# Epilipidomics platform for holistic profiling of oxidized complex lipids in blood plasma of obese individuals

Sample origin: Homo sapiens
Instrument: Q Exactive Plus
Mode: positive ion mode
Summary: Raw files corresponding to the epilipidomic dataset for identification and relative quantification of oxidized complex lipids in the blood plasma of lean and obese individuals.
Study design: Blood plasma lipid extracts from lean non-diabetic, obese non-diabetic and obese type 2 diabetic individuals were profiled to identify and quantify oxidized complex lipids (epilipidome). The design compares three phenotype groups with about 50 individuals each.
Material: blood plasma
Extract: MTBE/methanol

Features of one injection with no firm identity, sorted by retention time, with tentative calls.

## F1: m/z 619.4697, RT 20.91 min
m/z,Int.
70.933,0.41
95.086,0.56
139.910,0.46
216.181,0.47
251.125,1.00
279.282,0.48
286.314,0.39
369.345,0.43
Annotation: Tentative composition C34H68O7P+. A better scan would help confirm this. Some main peaks are unassigned, so the spectrum may be mixed.

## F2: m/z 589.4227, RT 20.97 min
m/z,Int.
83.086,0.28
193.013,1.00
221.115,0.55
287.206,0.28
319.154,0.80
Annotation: Tentative composition C32H62O7P+. A better scan would help confirm this.

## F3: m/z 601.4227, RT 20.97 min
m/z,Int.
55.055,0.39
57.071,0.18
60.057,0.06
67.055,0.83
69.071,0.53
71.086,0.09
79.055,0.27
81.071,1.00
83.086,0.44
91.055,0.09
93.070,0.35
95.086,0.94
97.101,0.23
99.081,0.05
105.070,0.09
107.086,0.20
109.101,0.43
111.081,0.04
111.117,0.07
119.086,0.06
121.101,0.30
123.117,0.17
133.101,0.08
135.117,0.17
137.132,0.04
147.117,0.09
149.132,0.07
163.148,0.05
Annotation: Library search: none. No formula scored well. Small ions: 135.117 C10H15+, 133.101 C10H13+, 123.117 C9H15+, 121.101 C9H13+, 119.086 C9H11+, 111.117 C8H15+, 109.101 C8H13+, 107.086 C8H11+, 105.070 C8H9+, 97.101 C7H13+, 95.086 C7H11+, 93.070 C7H9+, 91.055 C7H7+, 83.086 C6H11+, 81.071 C6H9+, 79.055 C6H7+, 71.086 C5H11+.
